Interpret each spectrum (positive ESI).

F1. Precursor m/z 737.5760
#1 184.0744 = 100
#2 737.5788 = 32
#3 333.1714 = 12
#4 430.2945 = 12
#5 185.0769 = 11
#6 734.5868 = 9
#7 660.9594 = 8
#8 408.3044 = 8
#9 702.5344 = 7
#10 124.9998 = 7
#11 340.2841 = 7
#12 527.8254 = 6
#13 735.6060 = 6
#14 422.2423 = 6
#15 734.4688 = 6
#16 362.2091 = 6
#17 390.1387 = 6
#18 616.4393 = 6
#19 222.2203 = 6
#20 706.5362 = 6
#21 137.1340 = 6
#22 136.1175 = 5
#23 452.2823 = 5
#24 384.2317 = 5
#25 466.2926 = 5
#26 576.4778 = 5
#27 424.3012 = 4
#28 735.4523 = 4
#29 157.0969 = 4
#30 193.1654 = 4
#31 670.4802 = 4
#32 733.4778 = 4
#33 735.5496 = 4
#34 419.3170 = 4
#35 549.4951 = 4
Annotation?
Tentative composition C39H82N2O8P+. This scan alone may not settle the call. Elutes at 9.6 min.
Peaks:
  124.9998 C2H6O4P+
  137.1340 C10H17+
  157.0969 C7H13N2O2+
  184.0744 C5H15NO4P+
  222.2203 C15H28N+
  340.2841 C20H38NO3+
  362.2091 C17H33NO5P+
  430.2945 C19H45NO7P+
  466.2926 C22H45NO7P+
  576.4778 C32H67NO5P+ (loss of C7H15NO3)
  706.5362 C38H77NO8P+ (loss of CH5N)
  737.5788 C39H82N2O8P+ (precursor)

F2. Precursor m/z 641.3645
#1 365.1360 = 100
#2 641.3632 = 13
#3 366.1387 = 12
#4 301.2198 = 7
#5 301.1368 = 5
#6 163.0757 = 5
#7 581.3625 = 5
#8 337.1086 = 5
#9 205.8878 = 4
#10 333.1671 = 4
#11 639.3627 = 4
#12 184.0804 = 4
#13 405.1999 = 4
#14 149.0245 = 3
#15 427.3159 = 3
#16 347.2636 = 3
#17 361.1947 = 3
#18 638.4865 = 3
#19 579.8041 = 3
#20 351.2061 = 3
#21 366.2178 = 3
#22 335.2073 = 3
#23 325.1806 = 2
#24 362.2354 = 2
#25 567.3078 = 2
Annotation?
C32H58KO10+; most likely C32H58O10 as [M+K]+. No structure assigned. This ion alone may not settle the call. Elutes at 7.6 min.
Peaks:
  163.0757 C10H11O2+
  301.1368 C20H22K+
  365.1360 C17H26KO6+
  641.3632 C32H58KO10+ (precursor)

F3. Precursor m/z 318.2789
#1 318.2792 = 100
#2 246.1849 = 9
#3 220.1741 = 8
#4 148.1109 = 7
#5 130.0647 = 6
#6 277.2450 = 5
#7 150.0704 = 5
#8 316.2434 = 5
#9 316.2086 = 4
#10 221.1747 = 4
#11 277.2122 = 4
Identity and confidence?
The ion is C21H36NO+. Elutes at 9.4 min.

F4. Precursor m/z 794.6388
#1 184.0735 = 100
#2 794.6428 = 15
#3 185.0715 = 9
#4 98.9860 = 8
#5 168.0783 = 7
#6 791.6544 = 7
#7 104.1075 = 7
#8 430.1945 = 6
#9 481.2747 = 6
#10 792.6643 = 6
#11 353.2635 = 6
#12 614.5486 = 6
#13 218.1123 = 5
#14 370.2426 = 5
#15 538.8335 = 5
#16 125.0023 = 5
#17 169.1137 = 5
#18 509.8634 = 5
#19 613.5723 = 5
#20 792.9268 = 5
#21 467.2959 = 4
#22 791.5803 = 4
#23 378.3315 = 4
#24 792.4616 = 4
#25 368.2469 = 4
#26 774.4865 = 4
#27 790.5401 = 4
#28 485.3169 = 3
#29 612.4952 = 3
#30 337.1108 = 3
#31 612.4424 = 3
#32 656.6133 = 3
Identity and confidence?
Tentative composition C43H90N2O8P+. The selected precursor is its M+1 isotope peak. Elutes at 9.1 min.

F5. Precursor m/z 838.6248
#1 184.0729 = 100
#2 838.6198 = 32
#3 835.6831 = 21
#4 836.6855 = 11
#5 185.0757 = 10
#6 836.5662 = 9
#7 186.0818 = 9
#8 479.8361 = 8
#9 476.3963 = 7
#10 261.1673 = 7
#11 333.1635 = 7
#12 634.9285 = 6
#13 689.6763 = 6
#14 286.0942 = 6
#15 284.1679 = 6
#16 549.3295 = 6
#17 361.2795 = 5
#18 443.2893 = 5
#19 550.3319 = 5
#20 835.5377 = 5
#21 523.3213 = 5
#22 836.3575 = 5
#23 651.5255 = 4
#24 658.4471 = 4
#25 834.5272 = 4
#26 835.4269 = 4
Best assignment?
A weak lead: PC 40:4, C48H88NO8P, [M+H]+. Elutes at 10.0 min.
Peaks:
  184.0729 C5H15NO4P+
  523.3213 C29H48O6P+
  658.4471 C35H65NO8P+ (loss of C13H24)
  689.6763 C46H89O3+ (loss of C2NO5P)

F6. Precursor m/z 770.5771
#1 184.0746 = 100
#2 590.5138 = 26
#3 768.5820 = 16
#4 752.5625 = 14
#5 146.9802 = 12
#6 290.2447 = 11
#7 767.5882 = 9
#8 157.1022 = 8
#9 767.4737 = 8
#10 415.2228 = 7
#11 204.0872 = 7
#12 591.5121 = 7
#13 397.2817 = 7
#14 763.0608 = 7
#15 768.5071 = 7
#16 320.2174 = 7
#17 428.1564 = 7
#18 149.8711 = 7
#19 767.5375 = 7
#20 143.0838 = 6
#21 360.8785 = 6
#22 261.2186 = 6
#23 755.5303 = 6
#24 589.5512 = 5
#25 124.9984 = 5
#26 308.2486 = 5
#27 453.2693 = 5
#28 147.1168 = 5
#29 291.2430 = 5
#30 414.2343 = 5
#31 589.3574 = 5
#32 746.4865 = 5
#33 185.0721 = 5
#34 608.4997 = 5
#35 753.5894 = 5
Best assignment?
Losses from the precursor: C6H12O6 to 590.5138. By mass alone: 157.1022 C12H13+. Elutes at 9.9 min.

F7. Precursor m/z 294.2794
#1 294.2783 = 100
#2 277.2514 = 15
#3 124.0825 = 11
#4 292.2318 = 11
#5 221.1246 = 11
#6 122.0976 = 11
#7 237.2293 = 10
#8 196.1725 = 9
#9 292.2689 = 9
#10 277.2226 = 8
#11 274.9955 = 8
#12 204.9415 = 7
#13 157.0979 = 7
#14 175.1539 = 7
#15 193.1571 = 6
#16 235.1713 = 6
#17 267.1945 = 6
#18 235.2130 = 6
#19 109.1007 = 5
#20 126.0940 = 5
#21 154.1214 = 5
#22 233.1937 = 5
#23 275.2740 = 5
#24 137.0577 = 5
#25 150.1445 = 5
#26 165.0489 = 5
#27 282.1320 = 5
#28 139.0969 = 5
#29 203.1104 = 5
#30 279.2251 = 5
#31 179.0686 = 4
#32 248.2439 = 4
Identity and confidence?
Tentative composition C19H36NO+. Elutes at 8.1 min.

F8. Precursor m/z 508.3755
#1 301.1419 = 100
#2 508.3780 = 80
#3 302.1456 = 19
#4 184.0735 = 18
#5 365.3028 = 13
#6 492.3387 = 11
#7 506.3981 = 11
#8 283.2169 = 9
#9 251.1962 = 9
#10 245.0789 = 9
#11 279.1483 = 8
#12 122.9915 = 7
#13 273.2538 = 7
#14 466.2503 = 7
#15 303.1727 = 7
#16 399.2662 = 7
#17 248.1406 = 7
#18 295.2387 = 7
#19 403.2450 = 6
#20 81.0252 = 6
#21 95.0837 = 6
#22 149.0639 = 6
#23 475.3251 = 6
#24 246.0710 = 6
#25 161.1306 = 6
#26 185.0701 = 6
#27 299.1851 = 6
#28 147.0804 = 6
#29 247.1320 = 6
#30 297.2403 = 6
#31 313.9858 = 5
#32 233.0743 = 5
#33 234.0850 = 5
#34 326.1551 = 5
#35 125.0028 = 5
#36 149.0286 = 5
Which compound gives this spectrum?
Tentative composition C26H55NO6P+. Much of the strong signal is not assigned to this ion. Elutes at 7.9 min.

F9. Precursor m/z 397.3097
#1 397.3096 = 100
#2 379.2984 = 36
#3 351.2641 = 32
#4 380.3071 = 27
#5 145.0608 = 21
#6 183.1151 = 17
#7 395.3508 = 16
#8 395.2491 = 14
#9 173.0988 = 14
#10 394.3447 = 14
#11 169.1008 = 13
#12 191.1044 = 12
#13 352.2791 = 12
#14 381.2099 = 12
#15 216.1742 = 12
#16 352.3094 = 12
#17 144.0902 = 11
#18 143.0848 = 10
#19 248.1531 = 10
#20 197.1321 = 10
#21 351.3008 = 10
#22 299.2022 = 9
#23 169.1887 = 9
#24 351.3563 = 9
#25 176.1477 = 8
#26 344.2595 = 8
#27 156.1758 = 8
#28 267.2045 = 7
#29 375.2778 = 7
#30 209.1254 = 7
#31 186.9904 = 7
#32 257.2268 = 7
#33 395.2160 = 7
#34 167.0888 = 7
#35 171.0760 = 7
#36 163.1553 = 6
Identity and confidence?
Tentative composition C27H41O2+. Elutes at 8.7 min.

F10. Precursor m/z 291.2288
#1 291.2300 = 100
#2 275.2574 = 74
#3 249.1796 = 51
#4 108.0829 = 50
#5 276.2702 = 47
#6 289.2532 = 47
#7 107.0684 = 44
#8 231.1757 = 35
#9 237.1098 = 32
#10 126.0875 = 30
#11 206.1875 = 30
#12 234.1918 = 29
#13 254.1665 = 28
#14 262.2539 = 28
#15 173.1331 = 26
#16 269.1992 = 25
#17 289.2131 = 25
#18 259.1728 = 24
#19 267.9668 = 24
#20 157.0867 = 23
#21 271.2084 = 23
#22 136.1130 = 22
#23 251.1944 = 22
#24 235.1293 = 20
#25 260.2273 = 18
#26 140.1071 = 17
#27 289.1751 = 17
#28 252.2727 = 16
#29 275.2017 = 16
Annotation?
Not annotated. Elutes at 8.4 min.

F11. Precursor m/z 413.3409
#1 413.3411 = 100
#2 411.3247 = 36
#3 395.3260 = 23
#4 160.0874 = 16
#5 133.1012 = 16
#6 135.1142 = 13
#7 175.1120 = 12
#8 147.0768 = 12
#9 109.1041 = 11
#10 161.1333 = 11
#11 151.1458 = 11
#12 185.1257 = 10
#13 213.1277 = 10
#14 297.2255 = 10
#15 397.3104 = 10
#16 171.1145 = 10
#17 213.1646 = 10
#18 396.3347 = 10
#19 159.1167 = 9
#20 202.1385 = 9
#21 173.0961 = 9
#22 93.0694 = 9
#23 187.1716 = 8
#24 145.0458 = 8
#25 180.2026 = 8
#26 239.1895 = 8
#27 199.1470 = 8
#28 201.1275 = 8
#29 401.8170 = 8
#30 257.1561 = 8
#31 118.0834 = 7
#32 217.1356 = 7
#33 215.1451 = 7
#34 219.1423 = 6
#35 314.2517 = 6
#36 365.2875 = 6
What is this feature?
Tentative composition C28H45O2+. Elutes at 9.9 min.

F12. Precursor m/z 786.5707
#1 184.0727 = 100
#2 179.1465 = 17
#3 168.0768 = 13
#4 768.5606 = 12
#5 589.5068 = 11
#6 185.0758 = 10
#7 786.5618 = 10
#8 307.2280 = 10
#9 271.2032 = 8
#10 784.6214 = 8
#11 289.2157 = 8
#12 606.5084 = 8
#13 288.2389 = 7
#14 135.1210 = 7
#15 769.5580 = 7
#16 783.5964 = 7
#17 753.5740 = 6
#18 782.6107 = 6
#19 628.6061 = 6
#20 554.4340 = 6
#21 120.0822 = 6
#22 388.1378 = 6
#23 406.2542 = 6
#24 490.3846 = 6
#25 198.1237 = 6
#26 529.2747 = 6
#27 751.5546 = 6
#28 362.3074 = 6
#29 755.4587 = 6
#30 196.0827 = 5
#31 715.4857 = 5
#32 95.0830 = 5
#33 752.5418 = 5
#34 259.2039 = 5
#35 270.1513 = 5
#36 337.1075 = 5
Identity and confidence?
Losses from the precursor: H2O to 768.5606. By mass alone: 120.0822 C8H10N+. Elutes at 9.7 min.

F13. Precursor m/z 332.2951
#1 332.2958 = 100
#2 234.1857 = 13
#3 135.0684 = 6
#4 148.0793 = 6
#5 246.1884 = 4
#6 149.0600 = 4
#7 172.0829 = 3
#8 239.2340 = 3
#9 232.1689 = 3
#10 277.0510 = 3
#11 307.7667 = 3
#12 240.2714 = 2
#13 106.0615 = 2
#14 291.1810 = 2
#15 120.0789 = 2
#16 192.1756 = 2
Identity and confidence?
Tentative composition C22H38NO+. Elutes at 9.8 min.

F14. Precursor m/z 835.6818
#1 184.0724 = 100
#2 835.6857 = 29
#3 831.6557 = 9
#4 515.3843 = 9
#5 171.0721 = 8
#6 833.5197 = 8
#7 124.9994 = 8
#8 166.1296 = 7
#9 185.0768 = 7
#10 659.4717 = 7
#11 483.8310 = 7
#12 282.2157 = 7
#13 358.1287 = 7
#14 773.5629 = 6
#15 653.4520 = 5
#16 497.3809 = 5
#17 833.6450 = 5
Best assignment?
Tentative composition C46H96N2O8P+. This scan alone may not settle the call. Elutes at 10.1 min.
Peaks:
  184.0724 C5H15NO4P+
  515.3843 C24H56N2O7P+
  835.6857 C46H96N2O8P+ (precursor)

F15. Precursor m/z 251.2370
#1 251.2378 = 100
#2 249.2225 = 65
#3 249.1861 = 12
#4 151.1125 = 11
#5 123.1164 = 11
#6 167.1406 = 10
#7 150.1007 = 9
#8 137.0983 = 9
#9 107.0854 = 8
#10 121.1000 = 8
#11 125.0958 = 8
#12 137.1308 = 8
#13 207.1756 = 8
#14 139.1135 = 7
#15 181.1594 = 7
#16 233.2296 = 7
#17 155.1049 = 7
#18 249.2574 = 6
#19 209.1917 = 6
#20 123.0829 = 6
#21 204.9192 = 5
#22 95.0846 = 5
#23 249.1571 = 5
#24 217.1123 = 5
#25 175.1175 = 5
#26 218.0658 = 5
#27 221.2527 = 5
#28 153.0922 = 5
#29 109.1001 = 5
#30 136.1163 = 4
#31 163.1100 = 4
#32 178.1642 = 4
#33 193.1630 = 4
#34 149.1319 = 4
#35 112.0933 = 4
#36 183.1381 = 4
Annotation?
The ion is C17H31O+. Elutes at 9.0 min.

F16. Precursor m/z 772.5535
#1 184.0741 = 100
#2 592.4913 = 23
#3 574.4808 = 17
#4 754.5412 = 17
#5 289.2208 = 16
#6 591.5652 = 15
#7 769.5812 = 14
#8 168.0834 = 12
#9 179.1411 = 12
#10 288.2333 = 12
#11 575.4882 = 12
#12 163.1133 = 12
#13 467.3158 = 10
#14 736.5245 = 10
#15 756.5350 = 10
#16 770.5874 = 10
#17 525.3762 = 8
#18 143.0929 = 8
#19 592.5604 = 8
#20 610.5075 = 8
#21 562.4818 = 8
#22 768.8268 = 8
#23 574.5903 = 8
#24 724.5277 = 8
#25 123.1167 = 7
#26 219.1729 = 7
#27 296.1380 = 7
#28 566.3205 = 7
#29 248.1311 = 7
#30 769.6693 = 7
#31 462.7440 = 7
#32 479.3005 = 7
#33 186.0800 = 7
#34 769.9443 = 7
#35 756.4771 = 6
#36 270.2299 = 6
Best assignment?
Losses from the precursor: H2O to 754.5412, C6H12O6 to 592.4913. By mass alone: 163.1133 C11H15O+, 123.1167 C9H15+. Elutes at 9.3 min.

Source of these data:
Organism or sample type: Tunicata
MS platform: Bruker Maxis qTOF
Preparation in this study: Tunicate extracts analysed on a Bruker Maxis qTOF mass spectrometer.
Method: Bruker Maxis qTOF
Setting: South Africa marine collection
Material: tunicate extract
Title: South African Tunicate Collection
